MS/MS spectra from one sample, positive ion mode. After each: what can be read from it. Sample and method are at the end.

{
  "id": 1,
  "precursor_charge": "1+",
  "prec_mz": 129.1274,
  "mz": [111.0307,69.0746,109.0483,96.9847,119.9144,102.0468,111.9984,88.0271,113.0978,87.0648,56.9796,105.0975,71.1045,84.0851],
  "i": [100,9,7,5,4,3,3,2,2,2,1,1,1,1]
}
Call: Best ion formula, uncertain: C8H17O+. This scan alone may not settle the call. Much of the strong signal is not assigned to this ion. RT = 21.4 min CE 35.

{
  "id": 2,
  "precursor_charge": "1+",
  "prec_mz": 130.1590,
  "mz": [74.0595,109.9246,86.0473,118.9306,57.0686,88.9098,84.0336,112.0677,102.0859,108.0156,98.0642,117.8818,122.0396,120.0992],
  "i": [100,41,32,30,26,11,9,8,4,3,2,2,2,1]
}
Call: Best ion formula, uncertain: C8H20N+. Much of the strong signal is not assigned to this ion. RT = 22.8 min CE 35.

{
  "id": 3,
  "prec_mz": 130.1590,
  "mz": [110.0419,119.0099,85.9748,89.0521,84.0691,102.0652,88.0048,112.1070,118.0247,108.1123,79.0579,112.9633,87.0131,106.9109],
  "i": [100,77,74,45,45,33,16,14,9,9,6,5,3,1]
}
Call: Best ion formula, uncertain: C8H20N+. Much of the strong signal is not assigned to this ion. RT = 22.6 min CE 35.

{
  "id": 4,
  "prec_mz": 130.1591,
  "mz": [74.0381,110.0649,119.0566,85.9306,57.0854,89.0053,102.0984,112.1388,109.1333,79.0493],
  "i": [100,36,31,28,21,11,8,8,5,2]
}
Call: Best ion formula, uncertain: C8H20N+. Much of the strong signal is not assigned to this ion. RT = 19.9 min CE 35.

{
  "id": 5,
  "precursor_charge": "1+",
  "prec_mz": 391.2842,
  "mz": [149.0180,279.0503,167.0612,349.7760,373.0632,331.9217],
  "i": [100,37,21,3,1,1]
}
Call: Best ion formula, uncertain: C24H39O4+. Much of the strong signal is not assigned to this ion. RT = 20.3 min CE 35.

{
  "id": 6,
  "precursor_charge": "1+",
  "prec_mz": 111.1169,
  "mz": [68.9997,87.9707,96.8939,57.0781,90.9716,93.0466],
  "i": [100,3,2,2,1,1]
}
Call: Best ion formula, uncertain: C8H15+. Much of the strong signal is not assigned to this ion. RT = 21.6 min CE 35.

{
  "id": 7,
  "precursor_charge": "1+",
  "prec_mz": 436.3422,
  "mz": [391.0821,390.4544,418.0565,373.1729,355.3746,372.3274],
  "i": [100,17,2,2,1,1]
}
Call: Best ion formula, uncertain: C26H46NO4+. Much of the strong signal is not assigned to this ion. RT = 22.4 min CE 35.

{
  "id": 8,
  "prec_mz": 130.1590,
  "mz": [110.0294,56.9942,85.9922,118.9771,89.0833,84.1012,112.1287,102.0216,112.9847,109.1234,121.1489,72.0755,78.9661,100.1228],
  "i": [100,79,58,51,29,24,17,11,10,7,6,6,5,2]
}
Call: Best ion formula, uncertain: C8H20N+. Much of the strong signal is not assigned to this ion. RT = 22.5 min CE 35.

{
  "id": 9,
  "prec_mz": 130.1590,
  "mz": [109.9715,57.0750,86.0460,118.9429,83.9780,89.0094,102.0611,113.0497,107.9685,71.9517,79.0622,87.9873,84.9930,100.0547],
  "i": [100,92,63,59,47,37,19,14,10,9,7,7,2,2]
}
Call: Best ion formula, uncertain: C8H20N+. Much of the strong signal is not assigned to this ion. RT = 19.8 min CE 35.

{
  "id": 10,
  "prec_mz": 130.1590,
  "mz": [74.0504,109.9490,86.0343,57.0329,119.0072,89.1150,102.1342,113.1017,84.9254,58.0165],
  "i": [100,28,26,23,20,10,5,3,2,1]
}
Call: Best ion formula, uncertain: C8H20N+. Much of the strong signal is not assigned to this ion. RT = 22.9 min CE 35.

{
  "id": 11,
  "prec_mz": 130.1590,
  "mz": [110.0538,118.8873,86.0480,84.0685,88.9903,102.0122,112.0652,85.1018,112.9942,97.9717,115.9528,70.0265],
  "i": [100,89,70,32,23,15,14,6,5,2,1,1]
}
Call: Best ion formula, uncertain: C8H20N+. Much of the strong signal is not assigned to this ion. RT = 20.0 min CE 35.

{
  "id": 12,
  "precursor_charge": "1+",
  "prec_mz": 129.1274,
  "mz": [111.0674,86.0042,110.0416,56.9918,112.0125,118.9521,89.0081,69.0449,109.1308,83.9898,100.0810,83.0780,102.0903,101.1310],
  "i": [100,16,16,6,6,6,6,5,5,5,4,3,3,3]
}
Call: Best ion formula, uncertain: C8H17O+. This scan alone may not settle the call. Much of the strong signal is not assigned to this ion. RT = 21.5 min CE 35.

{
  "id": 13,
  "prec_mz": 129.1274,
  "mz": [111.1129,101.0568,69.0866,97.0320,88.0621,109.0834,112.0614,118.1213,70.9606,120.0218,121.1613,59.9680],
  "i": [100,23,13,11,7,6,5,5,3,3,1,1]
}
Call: Best ion formula, uncertain: C8H17O+. RT = 21.6 min CE 35.

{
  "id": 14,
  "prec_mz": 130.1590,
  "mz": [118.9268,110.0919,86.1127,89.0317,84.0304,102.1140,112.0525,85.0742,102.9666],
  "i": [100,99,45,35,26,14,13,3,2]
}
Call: Best ion formula, uncertain: C8H20N+. Much of the strong signal is not assigned to this ion. RT = 20.8 min CE 35.

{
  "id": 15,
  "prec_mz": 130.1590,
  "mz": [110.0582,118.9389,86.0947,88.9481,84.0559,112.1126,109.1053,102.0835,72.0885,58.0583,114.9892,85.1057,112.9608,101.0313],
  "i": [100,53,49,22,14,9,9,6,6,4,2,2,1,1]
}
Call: Best ion formula, uncertain: C8H20N+. Much of the strong signal is not assigned to this ion. RT = 21.0 min CE 35.

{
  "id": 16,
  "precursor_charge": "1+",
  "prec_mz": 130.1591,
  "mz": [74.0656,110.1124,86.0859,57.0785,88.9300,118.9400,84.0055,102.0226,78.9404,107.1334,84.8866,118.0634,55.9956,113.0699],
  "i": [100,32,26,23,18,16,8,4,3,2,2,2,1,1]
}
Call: Best ion formula, uncertain: C8H20N+. Much of the strong signal is not assigned to this ion. RT = 23.0 min CE 35.

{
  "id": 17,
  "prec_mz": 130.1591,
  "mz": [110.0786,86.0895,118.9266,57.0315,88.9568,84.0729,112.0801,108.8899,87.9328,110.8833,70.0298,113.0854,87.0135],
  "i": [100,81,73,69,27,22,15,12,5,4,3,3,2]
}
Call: Best ion formula, uncertain: C8H20N+. Much of the strong signal is not assigned to this ion. RT = 21.0 min CE 35.

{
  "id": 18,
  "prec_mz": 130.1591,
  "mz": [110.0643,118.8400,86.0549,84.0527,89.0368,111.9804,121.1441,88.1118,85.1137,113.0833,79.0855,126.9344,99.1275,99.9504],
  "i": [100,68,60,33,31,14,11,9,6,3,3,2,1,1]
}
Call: Best ion formula, uncertain: C8H20N+. Much of the strong signal is not assigned to this ion. RT = 21.1 min CE 35.

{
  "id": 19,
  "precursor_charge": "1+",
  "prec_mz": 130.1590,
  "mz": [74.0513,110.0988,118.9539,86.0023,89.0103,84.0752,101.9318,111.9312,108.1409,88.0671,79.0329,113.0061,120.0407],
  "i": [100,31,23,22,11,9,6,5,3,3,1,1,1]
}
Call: Best ion formula, uncertain: C8H20N+. Much of the strong signal is not assigned to this ion. RT = 22.8 min CE 35.

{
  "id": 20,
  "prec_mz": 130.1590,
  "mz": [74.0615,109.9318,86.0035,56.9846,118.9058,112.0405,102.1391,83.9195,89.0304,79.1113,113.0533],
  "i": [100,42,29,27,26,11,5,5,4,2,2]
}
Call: Best ion formula, uncertain: C8H20N+. Much of the strong signal is not assigned to this ion. RT = 22.7 min CE 35.

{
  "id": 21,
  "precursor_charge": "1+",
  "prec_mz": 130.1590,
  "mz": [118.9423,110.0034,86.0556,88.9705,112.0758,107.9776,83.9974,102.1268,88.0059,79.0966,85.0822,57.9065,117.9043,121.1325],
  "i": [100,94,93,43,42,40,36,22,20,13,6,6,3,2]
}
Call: Best ion formula, uncertain: C8H20N+. Much of the strong signal is not assigned to this ion. RT = 22.4 min CE 35.

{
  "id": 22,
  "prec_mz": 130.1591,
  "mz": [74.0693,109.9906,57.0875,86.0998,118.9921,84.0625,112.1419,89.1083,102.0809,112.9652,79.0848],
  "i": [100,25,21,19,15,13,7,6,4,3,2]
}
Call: Best ion formula, uncertain: C8H20N+. Much of the strong signal is not assigned to this ion. RT = 19.7 min CE 35.

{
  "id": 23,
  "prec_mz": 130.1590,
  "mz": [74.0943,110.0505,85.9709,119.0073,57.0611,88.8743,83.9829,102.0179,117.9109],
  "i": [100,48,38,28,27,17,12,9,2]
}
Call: Best ion formula, uncertain: C8H20N+. Much of the strong signal is not assigned to this ion. RT = 20.6 min CE 35.

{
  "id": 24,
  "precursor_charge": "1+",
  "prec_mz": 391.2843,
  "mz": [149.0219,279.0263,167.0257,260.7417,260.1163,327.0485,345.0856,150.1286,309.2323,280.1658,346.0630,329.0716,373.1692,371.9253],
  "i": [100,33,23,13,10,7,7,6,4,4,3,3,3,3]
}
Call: Best ion formula, uncertain: C24H39O4+. Confidence 0.66. RT = 22.9 min CE 35.
Peaks: 149.0219: C8H5O3+

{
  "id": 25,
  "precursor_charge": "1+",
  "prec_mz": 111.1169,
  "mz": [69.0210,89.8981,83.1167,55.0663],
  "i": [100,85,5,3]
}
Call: Best ion formula, uncertain: C8H15+. This ion alone may not settle the call. Much of the strong signal is not assigned to this ion. RT = 21.5 min CE 35.

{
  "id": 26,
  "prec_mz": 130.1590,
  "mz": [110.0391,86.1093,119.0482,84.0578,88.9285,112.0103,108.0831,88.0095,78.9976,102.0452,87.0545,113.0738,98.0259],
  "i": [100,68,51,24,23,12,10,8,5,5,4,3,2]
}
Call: Best ion formula, uncertain: C8H20N+. Much of the strong signal is not assigned to this ion. RT = 20.1 min CE 35.

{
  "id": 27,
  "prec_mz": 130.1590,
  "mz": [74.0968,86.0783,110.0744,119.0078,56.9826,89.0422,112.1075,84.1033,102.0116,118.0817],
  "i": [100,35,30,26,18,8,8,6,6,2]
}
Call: The ion is C8H20N+. Much of the strong signal is not assigned to this ion. RT = 20.2 min CE 35.

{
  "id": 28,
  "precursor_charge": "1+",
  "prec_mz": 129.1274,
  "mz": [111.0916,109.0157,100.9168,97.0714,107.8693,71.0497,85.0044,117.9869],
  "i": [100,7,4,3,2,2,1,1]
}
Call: Best ion formula, uncertain: C8H17O+. Much of the strong signal is not assigned to this ion. RT = 21.5 min CE 35.

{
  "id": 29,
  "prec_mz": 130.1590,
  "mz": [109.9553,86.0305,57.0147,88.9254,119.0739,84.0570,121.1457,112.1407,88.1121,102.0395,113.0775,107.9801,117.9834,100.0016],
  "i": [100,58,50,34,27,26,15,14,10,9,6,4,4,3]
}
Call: Best ion formula, uncertain: C8H20N+. Much of the strong signal is not assigned to this ion. RT = 20.3 min CE 35.

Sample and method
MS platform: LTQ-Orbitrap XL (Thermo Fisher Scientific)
Sample: blank injection
Project: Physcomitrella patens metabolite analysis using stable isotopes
